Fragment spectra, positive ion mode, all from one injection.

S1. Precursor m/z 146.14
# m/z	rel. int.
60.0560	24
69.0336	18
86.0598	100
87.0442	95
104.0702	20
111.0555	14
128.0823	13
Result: Not annotated. tR 12.4 min.

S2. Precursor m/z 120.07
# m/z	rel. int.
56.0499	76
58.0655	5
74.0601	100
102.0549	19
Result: Unknown. tR 12.4 min.

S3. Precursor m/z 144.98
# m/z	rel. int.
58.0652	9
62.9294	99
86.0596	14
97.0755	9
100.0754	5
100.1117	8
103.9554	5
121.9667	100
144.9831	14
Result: Likely inorganic or metal-containing ion. (p = 0.80). tR 12.4 min.

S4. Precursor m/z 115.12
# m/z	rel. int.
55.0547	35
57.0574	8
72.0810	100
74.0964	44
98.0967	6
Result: Unknown. tR 12.4 min.

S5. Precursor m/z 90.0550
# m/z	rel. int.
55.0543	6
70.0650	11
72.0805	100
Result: Not annotated. tR 12.4 min.

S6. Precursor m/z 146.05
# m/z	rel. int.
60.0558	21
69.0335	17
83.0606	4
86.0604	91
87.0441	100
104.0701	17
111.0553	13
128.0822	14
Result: Small ions: 86.0604 C4H8NO+, 69.0335 C4H5O+. tR 12.4 min.

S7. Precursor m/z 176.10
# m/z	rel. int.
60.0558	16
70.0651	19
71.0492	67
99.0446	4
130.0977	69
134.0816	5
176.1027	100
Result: Unassigned. tR 12.4 min.

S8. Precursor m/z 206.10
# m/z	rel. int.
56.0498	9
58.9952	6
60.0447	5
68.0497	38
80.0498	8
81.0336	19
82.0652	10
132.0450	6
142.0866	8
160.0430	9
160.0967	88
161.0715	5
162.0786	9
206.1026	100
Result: Small ions: 82.0652 C5H8N+, 80.0498 C5H6N+, 68.0497 C4H6N+, 56.0498 C3H6N+. tR 12.4 min.

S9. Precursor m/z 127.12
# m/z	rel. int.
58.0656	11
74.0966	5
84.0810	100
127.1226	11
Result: No annotation. tR 12.4 min.

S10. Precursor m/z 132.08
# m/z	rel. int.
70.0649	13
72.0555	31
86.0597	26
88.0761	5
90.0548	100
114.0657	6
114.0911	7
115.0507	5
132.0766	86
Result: Small ions: 70.0649 C4H8N+. tR 12.4 min.

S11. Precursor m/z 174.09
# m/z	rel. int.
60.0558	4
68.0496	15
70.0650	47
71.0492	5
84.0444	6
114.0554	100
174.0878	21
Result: Small ions: 84.0444 C4H6NO+, 71.0492 C4H7O+, 70.0650 C4H8N+, 68.0496 C4H6N+. tR 12.3 min.

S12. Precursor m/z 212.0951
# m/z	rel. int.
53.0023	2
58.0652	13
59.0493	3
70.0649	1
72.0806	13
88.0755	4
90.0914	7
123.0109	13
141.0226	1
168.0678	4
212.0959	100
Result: Small ions: 90.0914 C4H12NO+, 88.0755 C4H10NO+, 72.0806 C4H10N+, 59.0493 C3H7O+, 58.0652 C3H8N+. tR 12.4 min.

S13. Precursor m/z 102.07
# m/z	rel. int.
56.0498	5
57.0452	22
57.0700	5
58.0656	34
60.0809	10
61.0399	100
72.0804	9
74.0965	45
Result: Unassigned. tR 12.4 min.

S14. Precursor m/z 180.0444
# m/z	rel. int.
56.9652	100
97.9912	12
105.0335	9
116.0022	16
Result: Reads as calcium adduct ion (CaC6H10N3O+). (p = 0.90). tR 12.4 min.

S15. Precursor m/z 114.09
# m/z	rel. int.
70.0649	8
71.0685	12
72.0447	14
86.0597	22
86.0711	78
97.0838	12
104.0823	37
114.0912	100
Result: Small ions: 86.0711 C3H8N3+, 86.0597 C4H8NO+, 72.0447 C3H6NO+, 70.0649 C4H8N+. tR 12.3 min.

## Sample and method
Source: Homo sapiens
Instrument: Q Exactive
Study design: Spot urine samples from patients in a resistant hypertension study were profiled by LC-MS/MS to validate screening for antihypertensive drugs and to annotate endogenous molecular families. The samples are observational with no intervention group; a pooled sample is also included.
This injection: extract: chloroform/methanol/water (1:3:1); method: pHILIC, Q Exactive, positive mode MS/MS; clinical group: resistant hypertension patients; smoking: NonSmoker; material: urine
Dataset: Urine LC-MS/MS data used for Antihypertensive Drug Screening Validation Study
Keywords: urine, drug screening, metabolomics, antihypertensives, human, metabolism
